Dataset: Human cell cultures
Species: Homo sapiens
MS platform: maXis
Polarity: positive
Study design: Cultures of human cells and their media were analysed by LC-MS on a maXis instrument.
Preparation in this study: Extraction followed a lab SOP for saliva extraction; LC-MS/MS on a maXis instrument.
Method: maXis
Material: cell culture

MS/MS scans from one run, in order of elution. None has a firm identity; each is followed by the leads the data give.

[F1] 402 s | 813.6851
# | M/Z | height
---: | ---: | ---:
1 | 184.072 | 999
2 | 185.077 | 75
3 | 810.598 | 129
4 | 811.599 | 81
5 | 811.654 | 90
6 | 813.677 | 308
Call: Probably SM 42:2;O2, C47H93N2O6P, as [M+H]+. Confidence 0.88.
Annotated peaks: 184.072 = C5H15NO4P+

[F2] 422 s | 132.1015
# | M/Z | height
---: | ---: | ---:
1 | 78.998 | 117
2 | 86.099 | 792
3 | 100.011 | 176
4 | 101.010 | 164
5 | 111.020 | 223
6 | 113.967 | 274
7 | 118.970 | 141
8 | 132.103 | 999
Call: Best ion formula, uncertain: C6H14NO2+. This scan alone may not settle the call.

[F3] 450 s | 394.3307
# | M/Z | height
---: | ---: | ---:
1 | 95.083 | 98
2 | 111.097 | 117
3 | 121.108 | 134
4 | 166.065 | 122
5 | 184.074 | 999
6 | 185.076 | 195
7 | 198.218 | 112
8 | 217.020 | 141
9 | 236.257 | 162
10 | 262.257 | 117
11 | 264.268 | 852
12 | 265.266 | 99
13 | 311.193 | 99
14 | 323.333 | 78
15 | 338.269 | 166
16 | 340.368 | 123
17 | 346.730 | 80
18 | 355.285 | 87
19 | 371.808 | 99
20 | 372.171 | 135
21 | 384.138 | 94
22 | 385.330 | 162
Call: Mass differences fit C4H8 to 338.269. Ranked ion formulas (unconfirmed): C24H44NO3+, score 0.08.

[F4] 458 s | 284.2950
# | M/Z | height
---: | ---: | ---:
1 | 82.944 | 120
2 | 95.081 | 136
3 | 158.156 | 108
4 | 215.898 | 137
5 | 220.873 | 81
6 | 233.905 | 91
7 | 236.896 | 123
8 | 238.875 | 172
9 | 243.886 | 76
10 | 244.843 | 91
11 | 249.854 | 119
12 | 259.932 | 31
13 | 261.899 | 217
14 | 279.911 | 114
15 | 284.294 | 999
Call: Best ion formula, uncertain: C18H38NO+. This scan alone may not settle the call.

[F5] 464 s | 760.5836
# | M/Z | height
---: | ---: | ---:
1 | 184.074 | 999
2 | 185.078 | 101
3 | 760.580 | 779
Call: C42H83NO8P+; most likely C42H82NO8P as [M+H]+. No structure assigned. Class: Glycerophospholipids. This scan alone may not settle the call. Confidence 0.86.
Annotated peaks: 184.074 = C5H15NO4P+; 760.580 = precursor

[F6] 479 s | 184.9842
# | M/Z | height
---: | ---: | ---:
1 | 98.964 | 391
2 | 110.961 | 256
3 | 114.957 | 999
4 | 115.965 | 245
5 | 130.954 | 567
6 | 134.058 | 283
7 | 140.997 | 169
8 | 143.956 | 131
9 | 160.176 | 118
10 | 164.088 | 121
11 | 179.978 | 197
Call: Ranked ion formulas (unconfirmed): C3H6O7P+, score 0.20.

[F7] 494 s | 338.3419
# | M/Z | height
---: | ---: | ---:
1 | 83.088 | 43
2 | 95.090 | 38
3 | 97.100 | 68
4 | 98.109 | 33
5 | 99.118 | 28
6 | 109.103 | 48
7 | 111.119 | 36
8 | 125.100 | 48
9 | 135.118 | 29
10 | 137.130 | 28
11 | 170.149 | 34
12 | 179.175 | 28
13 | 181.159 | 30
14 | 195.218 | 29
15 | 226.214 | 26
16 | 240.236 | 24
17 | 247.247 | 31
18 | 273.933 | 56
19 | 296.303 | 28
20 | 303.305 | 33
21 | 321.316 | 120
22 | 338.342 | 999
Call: Probably FA 22:1 amide, C22H43NO, as [M+H]+.

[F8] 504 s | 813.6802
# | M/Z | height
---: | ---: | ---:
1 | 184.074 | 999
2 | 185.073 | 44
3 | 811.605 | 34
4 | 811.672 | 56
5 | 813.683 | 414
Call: C47H94N2O6P+; most likely C47H93N2O6P as [M+H]+. No structure assigned. This scan alone may not settle the call. Confidence 0.71.
Annotated peaks: 184.074 = C5H15NO4P+; 813.683 = precursor

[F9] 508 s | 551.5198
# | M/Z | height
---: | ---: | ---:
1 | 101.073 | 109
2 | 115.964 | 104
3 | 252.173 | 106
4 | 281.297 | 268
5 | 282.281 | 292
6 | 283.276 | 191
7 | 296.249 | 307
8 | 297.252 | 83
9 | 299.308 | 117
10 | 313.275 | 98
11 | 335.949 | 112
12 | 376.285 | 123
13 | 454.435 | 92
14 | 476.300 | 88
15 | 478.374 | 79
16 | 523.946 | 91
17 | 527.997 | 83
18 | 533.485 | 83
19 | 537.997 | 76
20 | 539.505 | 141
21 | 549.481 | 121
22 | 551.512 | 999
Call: Ranked ion formulas (unconfirmed): C34H67N2O3+, score 0.25.

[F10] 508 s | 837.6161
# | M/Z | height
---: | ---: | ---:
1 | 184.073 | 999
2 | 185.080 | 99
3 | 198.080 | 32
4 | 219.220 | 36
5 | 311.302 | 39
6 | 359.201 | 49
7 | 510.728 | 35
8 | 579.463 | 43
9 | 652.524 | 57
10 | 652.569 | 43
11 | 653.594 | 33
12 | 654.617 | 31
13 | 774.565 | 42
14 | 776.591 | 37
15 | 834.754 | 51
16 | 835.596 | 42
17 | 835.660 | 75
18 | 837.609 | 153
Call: C47H86N2O8P+; most likely C47H82NO8P as [M+NH4]+. No structure assigned. Confidence 0.74.
Annotated peaks: 184.073 = C5H15NO4P+; 185.080 = C9H13O4+; 837.609 = precursor

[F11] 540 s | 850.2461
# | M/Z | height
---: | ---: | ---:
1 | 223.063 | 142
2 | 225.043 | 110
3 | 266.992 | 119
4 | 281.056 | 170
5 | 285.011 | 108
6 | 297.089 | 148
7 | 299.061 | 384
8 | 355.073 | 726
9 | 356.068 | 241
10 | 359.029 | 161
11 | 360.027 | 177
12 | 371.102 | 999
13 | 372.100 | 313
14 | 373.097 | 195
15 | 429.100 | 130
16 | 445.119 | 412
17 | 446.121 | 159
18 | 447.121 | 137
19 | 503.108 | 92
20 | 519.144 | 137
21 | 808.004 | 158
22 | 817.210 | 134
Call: Reads as siloxane background ion. Confidence 0.95.

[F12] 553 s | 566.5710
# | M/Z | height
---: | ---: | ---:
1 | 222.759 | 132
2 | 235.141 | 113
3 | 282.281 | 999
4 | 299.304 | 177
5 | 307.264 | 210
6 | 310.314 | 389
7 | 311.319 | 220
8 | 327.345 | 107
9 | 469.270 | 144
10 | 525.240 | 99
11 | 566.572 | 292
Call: Best ion formula, uncertain: C36H73N2O2+. What was isolated is the M+1 isotope of that ion. Confidence 0.52.

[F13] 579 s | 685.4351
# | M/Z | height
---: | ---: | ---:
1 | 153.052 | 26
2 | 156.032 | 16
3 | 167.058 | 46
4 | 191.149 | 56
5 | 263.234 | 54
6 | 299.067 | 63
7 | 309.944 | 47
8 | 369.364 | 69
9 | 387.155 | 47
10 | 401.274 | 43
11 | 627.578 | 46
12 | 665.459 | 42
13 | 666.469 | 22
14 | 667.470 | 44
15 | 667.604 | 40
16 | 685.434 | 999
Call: Best ion formula, uncertain: C42H63NaO4P+. Another ion of the same compound would help confirm this.

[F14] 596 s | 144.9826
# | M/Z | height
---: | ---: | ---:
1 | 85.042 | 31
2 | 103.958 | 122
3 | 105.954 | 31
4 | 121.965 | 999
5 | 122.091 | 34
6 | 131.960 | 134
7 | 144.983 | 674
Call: Reads as inorganic or metal-containing ion. Confidence 0.80.

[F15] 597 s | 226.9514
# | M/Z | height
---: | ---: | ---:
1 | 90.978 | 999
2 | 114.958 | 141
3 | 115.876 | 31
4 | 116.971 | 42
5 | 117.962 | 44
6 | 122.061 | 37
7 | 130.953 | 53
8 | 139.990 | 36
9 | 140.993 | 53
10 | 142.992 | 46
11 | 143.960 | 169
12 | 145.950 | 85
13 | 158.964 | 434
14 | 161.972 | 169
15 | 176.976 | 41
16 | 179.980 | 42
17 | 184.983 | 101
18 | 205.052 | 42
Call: Reads as inorganic or metal-containing ion. Confidence 0.80.

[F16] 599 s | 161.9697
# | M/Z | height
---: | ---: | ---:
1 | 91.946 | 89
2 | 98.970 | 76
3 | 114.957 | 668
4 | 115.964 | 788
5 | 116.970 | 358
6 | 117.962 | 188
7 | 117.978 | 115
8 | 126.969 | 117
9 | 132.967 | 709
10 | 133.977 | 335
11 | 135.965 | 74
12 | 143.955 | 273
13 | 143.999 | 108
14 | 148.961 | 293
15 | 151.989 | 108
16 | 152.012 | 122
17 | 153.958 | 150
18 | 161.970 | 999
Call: Reads as inorganic or metal-containing ion. Confidence 0.80.

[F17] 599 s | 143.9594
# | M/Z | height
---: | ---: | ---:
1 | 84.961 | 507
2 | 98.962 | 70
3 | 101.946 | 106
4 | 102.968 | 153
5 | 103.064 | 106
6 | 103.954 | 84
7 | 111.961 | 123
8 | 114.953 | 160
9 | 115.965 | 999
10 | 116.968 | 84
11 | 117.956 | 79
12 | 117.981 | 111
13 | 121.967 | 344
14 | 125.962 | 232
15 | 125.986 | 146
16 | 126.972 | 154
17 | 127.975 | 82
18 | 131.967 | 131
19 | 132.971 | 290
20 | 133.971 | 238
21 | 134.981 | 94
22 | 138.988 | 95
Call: Reads as inorganic or metal-containing ion. This scan alone may not settle the call. Confidence 0.78.

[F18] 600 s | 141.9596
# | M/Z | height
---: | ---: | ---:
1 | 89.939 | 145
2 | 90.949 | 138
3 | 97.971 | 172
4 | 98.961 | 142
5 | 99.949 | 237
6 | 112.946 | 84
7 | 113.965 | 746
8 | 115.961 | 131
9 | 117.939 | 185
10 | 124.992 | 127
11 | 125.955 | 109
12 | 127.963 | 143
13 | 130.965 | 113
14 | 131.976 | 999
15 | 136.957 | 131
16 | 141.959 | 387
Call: Mass differences fit CO to 113.965, C2H2O to 99.949.
